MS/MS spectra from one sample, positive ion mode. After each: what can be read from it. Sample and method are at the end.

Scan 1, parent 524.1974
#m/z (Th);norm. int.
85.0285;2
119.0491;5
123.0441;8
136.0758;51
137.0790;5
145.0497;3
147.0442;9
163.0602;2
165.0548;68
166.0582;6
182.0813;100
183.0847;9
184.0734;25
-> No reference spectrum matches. Formula: undetermined. Small ions: 136.0758 C8H10NO+, 123.0441 C7H7O2+. RT 0.3 min.

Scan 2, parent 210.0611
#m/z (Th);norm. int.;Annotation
59.0496;4;C3H7O+
69.0339;3;
81.0700;4;
93.0701;3;
95.0856;3;
97.0285;6;C5H5O2+
99.0442;3;
111.0076;3;
121.1011;4;
129.0183;100;C5H5O4+ loss of CH7NO3
130.0217;8;
133.1015;4;
136.0871;3;
139.0025;23;
147.0289;39;C5H7O5+ loss of CH5NO2
151.0756;3;
151.1120;5;
157.0133;43;C6H5O5+ loss of 2 H2O + NH3
158.0167;4;
175.0238;11;C6H7O6+ loss of H2O + NH3
191.0388;7;
194.0815;3;
-> Likely Citric acid, O=C(O)CC(O)(CC(=O)O)C(=O)O (C6H8O7, [M+NH4]+). RT 0.4 min.
Ranked candidates for C6H8O7 [M+NH4]+: Citric acid, O=C(O)CC(O)(CC(=O)O)C(=O)O (0.89); something else (0.11)

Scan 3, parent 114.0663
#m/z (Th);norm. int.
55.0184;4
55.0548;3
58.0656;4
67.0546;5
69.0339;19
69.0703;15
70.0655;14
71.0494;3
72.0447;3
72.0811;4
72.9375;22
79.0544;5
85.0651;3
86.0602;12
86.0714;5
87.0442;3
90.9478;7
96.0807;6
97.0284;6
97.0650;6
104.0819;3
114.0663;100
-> Tentative composition C4H8N3O+. RT 0.4 min.

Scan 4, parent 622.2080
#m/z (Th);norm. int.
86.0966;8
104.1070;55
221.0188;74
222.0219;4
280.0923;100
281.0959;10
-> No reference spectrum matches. Formula: undetermined. Small ions: 104.1070 C5H14NO+, 86.0966 C5H12N+. RT 0.4 min.

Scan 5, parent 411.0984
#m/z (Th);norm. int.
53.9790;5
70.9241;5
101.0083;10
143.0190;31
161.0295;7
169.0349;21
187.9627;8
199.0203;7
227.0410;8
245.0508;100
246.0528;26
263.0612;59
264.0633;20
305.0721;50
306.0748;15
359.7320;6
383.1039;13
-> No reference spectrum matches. Formula candidates: C19H20N2NaO5S+ (83% of fragment height). Precursor loses CO to 383.1039. RT 0.4 min.

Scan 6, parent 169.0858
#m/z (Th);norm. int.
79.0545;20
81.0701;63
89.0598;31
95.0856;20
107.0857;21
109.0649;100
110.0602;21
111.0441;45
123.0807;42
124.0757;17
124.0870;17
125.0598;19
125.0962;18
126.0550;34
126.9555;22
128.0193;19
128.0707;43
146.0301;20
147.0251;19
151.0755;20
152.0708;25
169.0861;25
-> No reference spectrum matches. Formula: undetermined. Precursor loses H2O to 151.0755, CH2O2 to 123.0807, C2H4O2 to 109.0649, C2H2O3 to 95.0856. Small ions: 151.0755 C9H11O2+, 128.0707 C6H10NO2+, 126.0550 C6H8NO2+, 125.0962 C8H13O+, 125.0598 C7H9O2+, 124.0757 C7H10NO+, 123.0807 C8H11O+, 111.0441 C6H7O2+, 110.0602 C6H8NO+, 109.0649 C7H9O+, 107.0857 C8H11+, 95.0856 C7H11+, 89.0598 C4H9O2+, 81.0701 C6H9+, 79.0545 C6H7+. RT 0.4 min.

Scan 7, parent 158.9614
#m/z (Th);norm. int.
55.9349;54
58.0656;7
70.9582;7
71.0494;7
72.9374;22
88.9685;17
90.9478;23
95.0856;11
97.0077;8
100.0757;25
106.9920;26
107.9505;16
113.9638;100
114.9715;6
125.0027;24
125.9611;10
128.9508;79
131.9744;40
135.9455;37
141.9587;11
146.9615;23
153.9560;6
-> Reads as inorganic or metal-containing ion. RT 0.5 min.

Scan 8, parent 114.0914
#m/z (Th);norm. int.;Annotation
55.9349;2;
57.0340;1;C3H5O+ loss of C3H7N
58.0656;2;C3H8N+ loss of C3H4O
67.0546;2;C5H7+ loss of CH5NO
68.0499;2;C4H6N+ loss of C2H6O
69.0339;3;C4H5O+ loss of C2H7N
69.0702;8;C5H9+ loss of CH3NO
70.0655;2;C4H8N+ loss of C2H4O
71.0294;1;
72.9374;13;
73.0651;1;C4H9O+ loss of C2H3N
79.0544;5;C6H7+ loss of H2O + NH3
85.0650;2;C5H9O+ loss of CH3N
86.0602;7;C4H8NO+ loss of C2H4
87.0441;1;
90.9477;5;
95.0492;2;
96.0445;1;
96.0807;4;C6H10N+ loss of H2O
97.0285;2;
97.0648;4;C6H9O+ loss of NH3
114.0914;100;C6H12NO+ (precursor)
-> C6H12NO+; most likely C6H11NO as [M+H]+. No structure assigned. RT 0.5 min.
Ranked candidates for C6H11NO [M+H]+: Caprolactam, OC1=NCCCCC1 (0.13); 3-iminohexan-2-one, CCCC(=N)C(C)=O (0.05); something else (0.82)

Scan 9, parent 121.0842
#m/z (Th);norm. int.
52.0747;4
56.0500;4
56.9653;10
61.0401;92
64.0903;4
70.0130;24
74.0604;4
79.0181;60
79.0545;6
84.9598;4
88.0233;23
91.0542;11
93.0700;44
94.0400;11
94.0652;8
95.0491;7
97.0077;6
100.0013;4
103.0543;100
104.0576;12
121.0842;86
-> Ion formula C8H10N+; adduct and structure open. What was isolated is the M+1 isotope of that ion. RT 0.5 min.

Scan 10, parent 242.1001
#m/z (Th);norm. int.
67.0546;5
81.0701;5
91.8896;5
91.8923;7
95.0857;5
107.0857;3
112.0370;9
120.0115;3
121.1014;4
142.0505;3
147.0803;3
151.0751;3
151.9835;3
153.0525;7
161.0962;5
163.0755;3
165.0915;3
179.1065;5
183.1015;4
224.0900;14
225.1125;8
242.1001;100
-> Tentative composition C9H17NNaO5+. RT 0.5 min.

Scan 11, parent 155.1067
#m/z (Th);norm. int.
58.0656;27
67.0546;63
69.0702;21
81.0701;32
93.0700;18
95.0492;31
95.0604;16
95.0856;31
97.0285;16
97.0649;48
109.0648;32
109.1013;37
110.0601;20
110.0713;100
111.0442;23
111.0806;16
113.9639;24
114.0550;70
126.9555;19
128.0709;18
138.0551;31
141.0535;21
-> Ion formula C9H15O2+; adduct and structure open. RT 0.5 min.

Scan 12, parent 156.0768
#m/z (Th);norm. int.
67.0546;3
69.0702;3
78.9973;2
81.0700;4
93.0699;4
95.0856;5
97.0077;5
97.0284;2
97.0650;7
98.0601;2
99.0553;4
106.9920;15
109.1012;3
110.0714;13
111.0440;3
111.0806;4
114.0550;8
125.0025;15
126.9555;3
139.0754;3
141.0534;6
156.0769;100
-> C6H10N3O2+; most likely C6H9N3O2 as [M+H]+. No structure assigned. RT 0.5 min.

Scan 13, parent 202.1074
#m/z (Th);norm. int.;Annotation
60.0449;10;C2H6NO+
81.0701;24;C6H9+
84.0447;11;C4H6NO+
85.0286;52;C4H5O2+
95.0857;30;C7H11+
107.0857;13;C8H11+ loss of CH5NO4
109.0649;25;C7H9O+ loss of C2H7NO3
112.1122;68;C7H14N+ loss of C2H2O4
123.0804;13;C8H11O+ loss of CH5NO3
125.0962;14;C8H13O+ loss of CH3NO3
126.0549;15;C6H8NO2+ loss of C3H8O2
129.1387;100;
132.9695;21;
138.0550;13;C7H8NO2+ loss of C2H8O2
139.0753;19;C8H11O2+ loss of CH5NO2
141.0910;18;C8H13O2+ loss of CH3NO2
144.0656;14;C6H10NO3+ loss of C3H6O
160.9645;13;
167.1072;11;
169.0863;15;
187.0959;10;
202.1073;15;C9H16NO4+ (precursor)
-> Tentative composition C9H16NO4+. RT 0.6 min.

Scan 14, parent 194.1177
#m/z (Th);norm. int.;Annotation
58.0656;13;C3H8N+
59.0496;9;C3H7O+
73.0287;9;C3H5O2+
87.0442;8;C4H7O2+
89.0598;42;
91.0541;6;C7H7+
93.0700;8;C7H9+
94.0651;6;C6H8N+
107.0856;9;C8H11+ loss of C3H5NO2
119.0855;6;C9H11+ loss of C2H5NO2
133.0862;10;
135.0441;44;C8H7O2+ loss of C3H9N
135.0802;7;C9H11O+ loss of C2H5NO
136.0478;6;
138.0663;67;
149.0598;7;C9H9O2+ loss of C2H7N
149.0962;7;C10H13O+ loss of CH3NO
153.0912;6;C9H13O2+ loss of C2H3N
170.9732;7;
172.9773;7;
177.0911;9;C11H13O2+ loss of NH3
194.1177;100;C11H16NO2+ (precursor)
-> Ion formula C11H16NO2+; adduct and structure open. RT 0.6 min.

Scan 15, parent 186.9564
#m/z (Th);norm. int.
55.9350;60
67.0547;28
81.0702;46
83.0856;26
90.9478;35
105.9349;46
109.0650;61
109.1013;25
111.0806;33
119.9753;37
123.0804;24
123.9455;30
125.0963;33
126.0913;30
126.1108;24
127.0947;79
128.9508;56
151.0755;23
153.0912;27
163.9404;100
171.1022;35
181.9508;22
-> Reads as iron adduct ion (FeC4H5NO4+). This scan alone may not settle the call. RT 0.6 min.

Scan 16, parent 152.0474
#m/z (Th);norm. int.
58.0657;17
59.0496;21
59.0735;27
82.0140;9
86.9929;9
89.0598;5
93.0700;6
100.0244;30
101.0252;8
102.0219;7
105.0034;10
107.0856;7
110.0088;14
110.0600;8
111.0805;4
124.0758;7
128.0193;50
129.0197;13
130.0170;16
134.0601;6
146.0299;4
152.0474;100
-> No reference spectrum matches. Formula: undetermined. Small ions: 89.0598 C4H9O2+, 59.0496 C3H7O+, 58.0657 C3H8N+. RT 0.6 min.

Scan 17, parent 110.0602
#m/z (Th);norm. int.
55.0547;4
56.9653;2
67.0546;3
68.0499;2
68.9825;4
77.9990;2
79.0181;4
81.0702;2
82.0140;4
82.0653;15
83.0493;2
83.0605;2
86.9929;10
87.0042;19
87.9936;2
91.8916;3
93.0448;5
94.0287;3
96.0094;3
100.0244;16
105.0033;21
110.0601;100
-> Ion formula C6H8NO+; adduct and structure open. This scan alone may not settle the call. RT 0.6 min.

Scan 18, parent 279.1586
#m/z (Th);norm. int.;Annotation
57.0704;20;C4H9+
62.0141;4;
63.9118;3;
70.0654;7;
104.1069;13;
111.0440;5;C6H7O2+
111.1008;4;
116.0707;30;
117.9534;4;
121.8469;4;
136.0758;31;
137.0797;4;
149.0235;100;C8H5O3+
150.0270;7;
160.9292;4;
221.0186;16;
242.9815;4;
245.1175;6;C15H17O3+ loss of CH6O
263.1273;7;C15H19O4+ loss of CH4
268.3017;4;
-> C16H23O4+; most likely C16H22O4 as [M+H]+. No structure assigned. This scan alone may not settle the call. RT 0.6 min.
Ranked candidates for C16H22O4 [M+H]+: Dibutyl phthalate, CCCCOC(=O)c1ccccc1C(=O)OCCCC (0.27); O=C1CCC2(CC1)OOC1(O2)C2CC3CC(C2)CC1C3 (0.12); Diisobutyl phthalate, CC(C)COC(=O)c1ccccc1C(=O)OCC(C)C (0.03); something else (0.58)

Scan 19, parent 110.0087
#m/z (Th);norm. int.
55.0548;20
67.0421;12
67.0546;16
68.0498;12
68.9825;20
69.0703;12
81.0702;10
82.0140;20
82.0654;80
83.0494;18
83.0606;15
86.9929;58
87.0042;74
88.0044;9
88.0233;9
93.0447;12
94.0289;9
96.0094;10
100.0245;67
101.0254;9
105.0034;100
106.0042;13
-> Reads as magnesium adduct ion (MgC3H4NO2+). RT 0.6 min.

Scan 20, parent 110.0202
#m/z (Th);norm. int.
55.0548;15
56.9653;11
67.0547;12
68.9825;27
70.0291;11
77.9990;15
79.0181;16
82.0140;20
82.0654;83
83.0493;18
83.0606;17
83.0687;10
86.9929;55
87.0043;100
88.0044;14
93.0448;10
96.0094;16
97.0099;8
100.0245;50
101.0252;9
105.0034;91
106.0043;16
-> Reads as magnesium adduct ion (MgC2H4N3O+). RT 0.7 min.

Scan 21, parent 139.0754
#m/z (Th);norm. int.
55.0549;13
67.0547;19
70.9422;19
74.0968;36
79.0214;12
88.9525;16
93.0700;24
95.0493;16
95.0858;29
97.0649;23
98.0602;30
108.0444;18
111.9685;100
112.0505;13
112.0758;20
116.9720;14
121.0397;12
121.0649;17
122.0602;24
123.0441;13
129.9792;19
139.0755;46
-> C8H11O2+; most likely C8H10O2 as [M+H]+. No structure assigned. RT 0.7 min.

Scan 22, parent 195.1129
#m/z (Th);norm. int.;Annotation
70.0655;35;C4H8N+
73.0287;6;C3H5O2+
83.9298;4;
89.0599;12;
93.0700;5;C7H9+
98.0601;10;C5H8NO+ loss of C5H7NO
105.0701;4;C8H9+ loss of C2H6N2O2
107.0857;6;C8H11+ loss of C2H4N2O2
121.1014;4;C9H13+ loss of CH2N2O2
126.9721;4;
133.1013;5;
135.0441;14;C8H7O2+ loss of C2H8N2
135.1168;8;
136.0759;4;C8H10NO+ loss of C2H5NO
137.0597;4;C8H9O2+ loss of C2H6N2
137.0961;5;C9H13O+ loss of CH2N2O
138.0662;35;
149.0962;5;
161.0961;4;
177.0908;4;
179.1068;12;
195.1129;100;C10H15N2O2+ (precursor)
-> Tentative composition C10H15N2O2+. RT 0.7 min.
Ranked candidates for C10H14N2O2 [M+H]+: O=C1C2CCCN2C(=O)C2CCCN12 (0.21); something else (0.79)

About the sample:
Sample origin: Homo sapiens
MS platform: Q Exactive
Sample metadata: material: human milk
Keywords: Human milk, Breastmilk
